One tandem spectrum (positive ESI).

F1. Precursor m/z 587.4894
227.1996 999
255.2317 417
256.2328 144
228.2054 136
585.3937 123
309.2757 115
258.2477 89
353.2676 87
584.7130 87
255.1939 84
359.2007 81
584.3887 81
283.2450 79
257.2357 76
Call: Tentative composition C34H67O7+. Estimated probability 0.60. Observed at 9.6 min.
Structure candidates for C34H66O7 [M+H]+, most likely first: CCCCCCCCCCC(=O)OCC(C)OCC(C)OCC(C)OCC(C)OC(=O)CCCCCCCCCC: 6% | CCCCCCCCCC(OCC)=C(COCOCOCC(OCC)=C(CCCCCCCCC)OCC)OCC: 4% | none of these: 90%
Fragment ions: m/z 227.1996 C14H27O2+ | m/z 255.1939 C15H27O3+ | m/z 309.2757 C20H37O2+

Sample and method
Species: Homo sapiens
Mass spectrometer: maXis
Preparation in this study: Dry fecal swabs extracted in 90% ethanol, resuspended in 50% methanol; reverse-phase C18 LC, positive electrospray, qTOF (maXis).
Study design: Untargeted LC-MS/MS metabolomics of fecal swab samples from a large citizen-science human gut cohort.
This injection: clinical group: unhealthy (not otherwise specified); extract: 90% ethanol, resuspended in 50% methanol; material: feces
Dataset: AmericanGut3K dataset
Tags: Fecal
MassIVE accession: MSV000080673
